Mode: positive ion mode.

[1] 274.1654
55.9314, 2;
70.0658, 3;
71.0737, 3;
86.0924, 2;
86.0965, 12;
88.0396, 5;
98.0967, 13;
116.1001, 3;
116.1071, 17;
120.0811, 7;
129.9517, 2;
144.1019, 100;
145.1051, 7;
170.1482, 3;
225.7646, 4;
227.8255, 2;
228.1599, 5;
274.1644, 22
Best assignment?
Formula candidates: C13H24NO5+ (score 0.85, explains 70%). If right, neutral C13H23NO5, [M+H]+. If C13H24NO5+: assigned ions: 228.1599 C12H22NO3+, 144.1019 C7H14NO2+, 120.0811 C8H10N+, 116.1071 C6H14NO+, 98.0967 C6H12N+, 88.0396 C3H6NO2+, 86.0965 C5H12N+. Retention 492 s.

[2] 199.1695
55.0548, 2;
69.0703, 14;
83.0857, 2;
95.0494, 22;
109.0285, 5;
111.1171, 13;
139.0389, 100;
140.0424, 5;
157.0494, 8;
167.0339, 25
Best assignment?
Best ion formula, uncertain: C12H23O2+. The call may need more than this one scan. Some main peaks are unassigned, so the spectrum may be mixed. Retention 450 s.

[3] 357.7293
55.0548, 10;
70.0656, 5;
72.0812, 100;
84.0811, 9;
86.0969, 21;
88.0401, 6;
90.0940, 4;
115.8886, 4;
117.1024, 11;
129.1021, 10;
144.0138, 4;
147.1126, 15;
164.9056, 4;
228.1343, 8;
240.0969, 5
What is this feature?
Small ions: 147.1126 C6H15N2O2+, 129.1021 C6H13N2O+, 117.1024 C5H13N2O+, 88.0401 C3H6NO2+, 86.0969 C5H12N+, 84.0811 C5H10N+, 72.0812 C4H10N+, 70.0656 C4H8N+, 55.0548 C4H7+. Commonly read as 86.0969 (leucine or isoleucine immonium), though other structures fit. Retention 429 s.

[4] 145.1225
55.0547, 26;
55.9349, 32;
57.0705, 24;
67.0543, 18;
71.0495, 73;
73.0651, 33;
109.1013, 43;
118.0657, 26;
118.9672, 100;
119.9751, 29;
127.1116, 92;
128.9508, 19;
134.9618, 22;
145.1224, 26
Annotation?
C8H17O2+; most likely C8H16O2 as [M+H]+. No structure assigned. (p = 0.92). Retention 475 s.
Peaks:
  145.1224 precursor
  127.1116 C8H15O+ (H2O lost)
  109.1013 C8H13+ (2 H2O lost)
  73.0651 C4H9O+ (C4H8O lost)
  71.0495 C4H7O+ (C4H10O lost)
  67.0543 C5H7+ (C3H10O2 lost)
  57.0705 C4H9+ (C4H8O2 lost)
  55.0547 C4H7+ (C4H10O2 lost)
Possible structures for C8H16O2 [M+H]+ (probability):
  5-Hydroxy-4-octanone, CCCC(=O)C(O)CCC (0.28)
  3-hydroxy-2-methylheptan-4-one, CCCC(=O)C(O)C(C)C (0.04)
  something else (0.68)

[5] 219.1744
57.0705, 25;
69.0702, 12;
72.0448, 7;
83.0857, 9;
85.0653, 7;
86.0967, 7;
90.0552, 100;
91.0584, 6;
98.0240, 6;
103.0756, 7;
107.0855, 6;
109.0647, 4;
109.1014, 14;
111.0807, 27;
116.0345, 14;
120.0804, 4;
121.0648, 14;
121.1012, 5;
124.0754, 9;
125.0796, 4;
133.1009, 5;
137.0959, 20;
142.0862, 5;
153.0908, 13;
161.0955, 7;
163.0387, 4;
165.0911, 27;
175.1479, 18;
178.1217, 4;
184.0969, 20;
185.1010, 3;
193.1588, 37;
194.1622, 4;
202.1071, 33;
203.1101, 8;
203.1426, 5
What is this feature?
Best ion formula, uncertain: C15H23O+. Some main peaks are unassigned, so the spectrum may be mixed. Retention 420 s.

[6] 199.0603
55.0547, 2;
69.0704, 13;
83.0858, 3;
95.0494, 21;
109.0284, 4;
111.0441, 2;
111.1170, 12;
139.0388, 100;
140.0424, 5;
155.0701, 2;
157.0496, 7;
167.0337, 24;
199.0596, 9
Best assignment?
C9H11O5+; most likely C9H10O5 as [M+H]+. No structure assigned. (p = 0.90). Retention 451 s.
Peaks:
  199.0596 precursor
  167.0337 C8H7O4+ (CH4O lost)
  157.0496 C7H9O4+ (C2H2O lost)
  139.0388 C7H7O3+ (C2H4O2 lost)
  109.0284 C6H5O2+ (C3H6O3 lost)
  95.0494 C6H7O+
  69.0704 C5H9+

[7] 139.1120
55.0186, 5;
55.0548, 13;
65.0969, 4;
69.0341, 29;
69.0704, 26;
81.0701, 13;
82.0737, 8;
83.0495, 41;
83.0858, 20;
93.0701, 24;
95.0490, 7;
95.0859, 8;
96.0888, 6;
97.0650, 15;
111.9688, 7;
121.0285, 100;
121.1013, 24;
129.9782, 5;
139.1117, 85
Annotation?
The ion is C9H15O+. (p = 1.00). Retention 483 s.
Peaks:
  139.1117 precursor
  121.1013 C9H13+ (H2O lost)
  97.0650 C6H9O+ (C3H6 lost)
  95.0859 C7H11+ (C2H4O lost)
  95.0490 C6H7O+ (C3H8 lost)
  93.0701 C7H9+ (C2H6O lost)
  83.0858 C6H11+ (C3H4O lost)
  83.0495 C5H7O+ (C4H8 lost)
  81.0701 C6H9+ (C3H6O lost)
  69.0704 C5H9+ (C4H6O lost)
  69.0341 C4H5O+ (C5H10 lost)
  55.0548 C4H7+ (C5H8O lost)
  55.0186 C3H3O+ (C6H12 lost)

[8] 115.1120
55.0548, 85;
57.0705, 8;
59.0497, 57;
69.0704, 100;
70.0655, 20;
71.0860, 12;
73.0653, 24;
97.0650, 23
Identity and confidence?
Mass differences fit C3H6 to 73.0653, C2H6O to 69.0704, C4H8 to 59.0497. Small ions: 73.0653 C4H9O+, 71.0860 C5H11+, 70.0655 C4H8N+, 69.0704 C5H9+, 59.0497 C3H7O+, 57.0705 C4H9+, 55.0548 C4H7+. Commonly read as 70.0655 (proline immonium), though other structures fit. Retention 480 s.

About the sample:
Source: Pavona decussata
Mass spectrometer: ThermoTM Q-ExactiveTM mass spectrometer
Preparation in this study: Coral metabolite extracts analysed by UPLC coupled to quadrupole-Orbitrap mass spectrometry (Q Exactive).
Sample metadata: material: coral
Title: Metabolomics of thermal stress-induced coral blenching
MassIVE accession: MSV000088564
